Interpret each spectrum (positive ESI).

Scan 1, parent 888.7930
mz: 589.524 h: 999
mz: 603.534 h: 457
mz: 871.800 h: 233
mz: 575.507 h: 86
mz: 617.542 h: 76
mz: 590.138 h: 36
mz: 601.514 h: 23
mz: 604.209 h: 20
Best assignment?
Tentative composition C56H106NO6+. A better scan would help confirm this. Estimated probability 0.72. RT = 68.0 min

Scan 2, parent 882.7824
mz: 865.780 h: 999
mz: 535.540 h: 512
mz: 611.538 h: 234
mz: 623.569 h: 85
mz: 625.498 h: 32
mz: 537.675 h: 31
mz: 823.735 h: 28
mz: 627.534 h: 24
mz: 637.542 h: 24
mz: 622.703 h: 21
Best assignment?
Tentative composition C57H104NO5+. A better scan would help confirm this. Estimated probability 0.76. RT = 68.2 min.
Assigned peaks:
865.780 = C57H103NO4+•
623.569 = C43H75O2+
535.540 = C36H71O2+

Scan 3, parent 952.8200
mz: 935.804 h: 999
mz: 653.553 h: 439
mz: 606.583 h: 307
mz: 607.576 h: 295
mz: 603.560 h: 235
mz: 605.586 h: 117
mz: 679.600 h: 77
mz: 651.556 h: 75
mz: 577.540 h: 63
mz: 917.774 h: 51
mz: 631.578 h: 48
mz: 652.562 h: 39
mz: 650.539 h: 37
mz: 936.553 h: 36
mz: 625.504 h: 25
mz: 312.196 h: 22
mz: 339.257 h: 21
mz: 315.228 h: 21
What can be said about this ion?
Tentative composition C61H110NO6+. A better scan would help confirm this. RT = 68.4 min

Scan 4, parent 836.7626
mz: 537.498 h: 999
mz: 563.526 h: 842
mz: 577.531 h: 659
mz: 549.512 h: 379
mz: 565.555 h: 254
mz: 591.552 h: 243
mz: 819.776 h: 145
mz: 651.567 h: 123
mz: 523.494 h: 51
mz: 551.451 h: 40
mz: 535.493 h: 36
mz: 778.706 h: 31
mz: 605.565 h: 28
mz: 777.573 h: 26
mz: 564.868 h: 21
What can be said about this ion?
Tentative composition C52H102NO6+. A better scan would help confirm this. RT = 68.1 min

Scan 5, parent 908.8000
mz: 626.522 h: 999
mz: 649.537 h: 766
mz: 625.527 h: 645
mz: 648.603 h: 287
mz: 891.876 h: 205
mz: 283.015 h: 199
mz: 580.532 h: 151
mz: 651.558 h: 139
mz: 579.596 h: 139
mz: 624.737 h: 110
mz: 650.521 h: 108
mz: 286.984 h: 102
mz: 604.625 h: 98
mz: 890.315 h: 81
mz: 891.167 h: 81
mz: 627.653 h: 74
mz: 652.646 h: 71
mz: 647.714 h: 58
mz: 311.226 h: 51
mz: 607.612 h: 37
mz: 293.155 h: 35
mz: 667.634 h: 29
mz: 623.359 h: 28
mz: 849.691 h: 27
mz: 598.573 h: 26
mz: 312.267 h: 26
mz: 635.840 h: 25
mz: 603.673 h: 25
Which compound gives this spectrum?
Tentative composition C59H106NO5+. A better scan would help confirm this. Estimated probability 0.69. RT = 68.5 min.
Assigned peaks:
650.521 = C43H70O4+•
649.537 = C43H71NO3+•
648.603 = C45H78NO+
626.522 = C41H70O4+•

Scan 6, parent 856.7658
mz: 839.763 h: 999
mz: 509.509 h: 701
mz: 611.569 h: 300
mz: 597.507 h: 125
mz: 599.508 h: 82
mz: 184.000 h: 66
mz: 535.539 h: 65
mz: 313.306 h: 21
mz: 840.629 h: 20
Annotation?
Tentative composition C55H102NO5+. Estimated probability 0.65. RT = 68.4 min.
Assigned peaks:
839.763 = C55H101NO4+•
611.569 = C42H75O2+
597.507 = C39H67NO3+•
535.539 = C36H71O2+

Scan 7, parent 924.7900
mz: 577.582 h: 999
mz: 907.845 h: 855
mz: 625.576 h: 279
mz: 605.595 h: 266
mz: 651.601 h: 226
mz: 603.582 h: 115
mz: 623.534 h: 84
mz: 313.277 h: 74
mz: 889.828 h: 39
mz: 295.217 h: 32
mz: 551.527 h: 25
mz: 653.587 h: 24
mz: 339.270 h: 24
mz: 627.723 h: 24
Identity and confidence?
Tentative composition C59H106NO6+. RT = 67.9 min

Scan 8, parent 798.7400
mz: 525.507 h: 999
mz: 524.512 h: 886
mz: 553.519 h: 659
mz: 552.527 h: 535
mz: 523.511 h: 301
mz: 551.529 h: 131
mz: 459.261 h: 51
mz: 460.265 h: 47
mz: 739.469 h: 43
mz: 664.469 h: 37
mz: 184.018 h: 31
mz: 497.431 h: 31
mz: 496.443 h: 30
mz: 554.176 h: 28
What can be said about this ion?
Tentative composition C49H98NO6+. What was isolated is the M+2 isotope of that ion. Estimated probability 0.55. RT = 68.1 min

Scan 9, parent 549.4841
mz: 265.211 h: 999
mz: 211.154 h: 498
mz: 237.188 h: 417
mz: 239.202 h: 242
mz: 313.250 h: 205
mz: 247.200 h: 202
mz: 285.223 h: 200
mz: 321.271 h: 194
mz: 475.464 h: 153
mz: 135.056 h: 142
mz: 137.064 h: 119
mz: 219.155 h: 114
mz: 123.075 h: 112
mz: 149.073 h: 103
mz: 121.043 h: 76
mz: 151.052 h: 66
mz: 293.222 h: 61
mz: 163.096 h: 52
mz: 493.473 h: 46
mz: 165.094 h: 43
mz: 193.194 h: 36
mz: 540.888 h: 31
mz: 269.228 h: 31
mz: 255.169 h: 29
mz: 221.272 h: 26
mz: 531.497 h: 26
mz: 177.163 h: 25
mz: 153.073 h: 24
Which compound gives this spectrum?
Tentative composition C35H65O4+. A better scan would help confirm this. RT = 67.6 min

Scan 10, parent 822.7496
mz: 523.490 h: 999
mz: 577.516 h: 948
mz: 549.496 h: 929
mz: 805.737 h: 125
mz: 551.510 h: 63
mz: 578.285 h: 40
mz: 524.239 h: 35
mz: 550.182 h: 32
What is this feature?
Ion formula C51H100NO6+; adduct and structure open. Likely class: Glycerolipids. A better scan would help confirm this. Estimated probability 0.92. RT = 67.5 min.
Assigned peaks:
577.516 = C37H69O4+

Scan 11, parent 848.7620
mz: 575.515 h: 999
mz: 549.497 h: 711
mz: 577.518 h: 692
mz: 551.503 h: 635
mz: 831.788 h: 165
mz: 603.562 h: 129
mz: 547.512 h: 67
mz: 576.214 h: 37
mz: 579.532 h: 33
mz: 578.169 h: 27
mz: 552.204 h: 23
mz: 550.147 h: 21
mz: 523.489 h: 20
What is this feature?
Tentative composition C53H102NO6+. A better scan would help confirm this. RT = 68.3 min

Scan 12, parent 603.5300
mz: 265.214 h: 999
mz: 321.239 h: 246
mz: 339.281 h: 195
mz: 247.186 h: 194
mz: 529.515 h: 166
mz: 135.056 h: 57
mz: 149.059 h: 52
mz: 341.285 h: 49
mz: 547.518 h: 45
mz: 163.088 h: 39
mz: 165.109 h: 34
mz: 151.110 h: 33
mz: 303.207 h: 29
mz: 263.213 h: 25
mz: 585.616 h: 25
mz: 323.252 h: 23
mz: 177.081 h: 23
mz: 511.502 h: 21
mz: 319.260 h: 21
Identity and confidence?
Tentative composition C39H71O4+. A better scan would help confirm this. Estimated probability 0.79. RT = 68.6 min.
Assigned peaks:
321.239 = C20H33O3+
265.214 = C17H29O2+
149.059 = C9H9O2+

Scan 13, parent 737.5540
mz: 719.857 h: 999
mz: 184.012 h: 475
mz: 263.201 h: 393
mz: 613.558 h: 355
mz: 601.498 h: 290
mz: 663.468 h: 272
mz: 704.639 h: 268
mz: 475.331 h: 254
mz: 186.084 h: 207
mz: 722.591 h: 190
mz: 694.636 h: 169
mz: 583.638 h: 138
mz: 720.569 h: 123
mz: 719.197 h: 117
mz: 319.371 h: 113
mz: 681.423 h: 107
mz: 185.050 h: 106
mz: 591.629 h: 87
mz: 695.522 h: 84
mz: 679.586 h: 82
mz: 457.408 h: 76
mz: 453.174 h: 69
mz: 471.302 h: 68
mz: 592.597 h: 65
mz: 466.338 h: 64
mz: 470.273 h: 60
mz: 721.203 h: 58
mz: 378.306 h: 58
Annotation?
Tentative composition C42H78N2O6P+. A better scan would help confirm this. RT = 67.9 min

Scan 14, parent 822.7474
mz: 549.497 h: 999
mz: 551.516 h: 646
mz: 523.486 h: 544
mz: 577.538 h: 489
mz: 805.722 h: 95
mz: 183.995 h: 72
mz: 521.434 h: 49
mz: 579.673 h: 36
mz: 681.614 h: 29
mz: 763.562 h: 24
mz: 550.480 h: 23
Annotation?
Ion formula C51H100NO6+; adduct and structure open. RT = 68.6 min

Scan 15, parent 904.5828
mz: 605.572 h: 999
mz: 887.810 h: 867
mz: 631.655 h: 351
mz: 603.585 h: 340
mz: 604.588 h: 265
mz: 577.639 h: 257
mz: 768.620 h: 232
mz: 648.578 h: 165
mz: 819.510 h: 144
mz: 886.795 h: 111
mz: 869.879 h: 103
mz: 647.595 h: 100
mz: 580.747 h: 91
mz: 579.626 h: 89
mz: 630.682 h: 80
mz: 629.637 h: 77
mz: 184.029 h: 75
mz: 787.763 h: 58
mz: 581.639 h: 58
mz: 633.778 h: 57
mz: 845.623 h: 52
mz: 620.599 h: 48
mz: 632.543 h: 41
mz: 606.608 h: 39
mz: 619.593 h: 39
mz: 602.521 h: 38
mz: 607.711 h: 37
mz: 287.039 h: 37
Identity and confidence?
Tentative composition C47H87NO13P+. Estimated probability 0.58. RT = 68.1 min.
Assigned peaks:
819.510 = C46H76O10P+
632.543 = C36H74NO7+

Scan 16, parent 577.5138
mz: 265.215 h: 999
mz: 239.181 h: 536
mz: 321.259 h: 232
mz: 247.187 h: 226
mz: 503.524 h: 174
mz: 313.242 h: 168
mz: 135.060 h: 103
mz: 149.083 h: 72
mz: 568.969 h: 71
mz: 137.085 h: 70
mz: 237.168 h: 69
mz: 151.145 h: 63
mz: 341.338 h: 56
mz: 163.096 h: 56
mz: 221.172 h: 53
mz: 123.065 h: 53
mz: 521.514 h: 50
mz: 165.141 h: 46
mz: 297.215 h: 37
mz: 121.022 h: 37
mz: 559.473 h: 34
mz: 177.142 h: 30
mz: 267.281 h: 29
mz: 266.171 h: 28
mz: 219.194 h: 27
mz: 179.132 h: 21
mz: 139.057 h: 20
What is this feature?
Tentative composition C37H69O4+. RT = 68.2 min

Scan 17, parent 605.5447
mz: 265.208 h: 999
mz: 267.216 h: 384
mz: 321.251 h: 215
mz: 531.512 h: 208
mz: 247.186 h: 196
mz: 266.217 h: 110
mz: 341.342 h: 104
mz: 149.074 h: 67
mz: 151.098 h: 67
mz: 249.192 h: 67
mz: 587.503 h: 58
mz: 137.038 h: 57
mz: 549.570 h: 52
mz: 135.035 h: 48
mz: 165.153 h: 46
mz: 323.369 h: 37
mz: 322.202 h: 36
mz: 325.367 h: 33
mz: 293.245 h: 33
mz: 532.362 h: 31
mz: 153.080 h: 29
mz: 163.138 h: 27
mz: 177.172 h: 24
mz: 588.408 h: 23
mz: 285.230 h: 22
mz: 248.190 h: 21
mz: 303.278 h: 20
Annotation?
Ion formula C39H73O4+; adduct and structure open. A better scan would help confirm this. RT = 68.0 min

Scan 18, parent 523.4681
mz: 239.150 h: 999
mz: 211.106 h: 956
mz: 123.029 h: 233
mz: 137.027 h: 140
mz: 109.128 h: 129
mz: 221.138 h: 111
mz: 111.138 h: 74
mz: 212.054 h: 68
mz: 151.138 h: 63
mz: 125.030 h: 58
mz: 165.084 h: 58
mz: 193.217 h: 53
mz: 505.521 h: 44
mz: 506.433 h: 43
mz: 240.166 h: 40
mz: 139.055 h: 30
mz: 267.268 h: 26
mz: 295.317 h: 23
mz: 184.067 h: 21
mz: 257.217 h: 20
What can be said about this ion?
Ion formula C33H63O4+; adduct and structure open. A better scan would help confirm this. RT = 67.8 min

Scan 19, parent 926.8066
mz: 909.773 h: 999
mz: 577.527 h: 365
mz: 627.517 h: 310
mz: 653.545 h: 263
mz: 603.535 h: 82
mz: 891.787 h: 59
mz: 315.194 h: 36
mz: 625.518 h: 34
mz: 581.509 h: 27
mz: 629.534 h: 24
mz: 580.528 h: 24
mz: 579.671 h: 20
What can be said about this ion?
Tentative composition C59H108NO6+. A better scan would help confirm this. RT = 68.3 min

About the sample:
Species: Homo sapiens
Mass spectrometer: LTQ Orbitrap Velos
Preparation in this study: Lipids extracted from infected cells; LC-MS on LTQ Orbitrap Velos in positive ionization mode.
Time: 72 h post-infection
Material: cells
Strain: 2B4
Treatment: mock infection
Dose: MOI 5
Method: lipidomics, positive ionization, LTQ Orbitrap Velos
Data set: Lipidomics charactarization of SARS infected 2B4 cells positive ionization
Keywords: proteomics
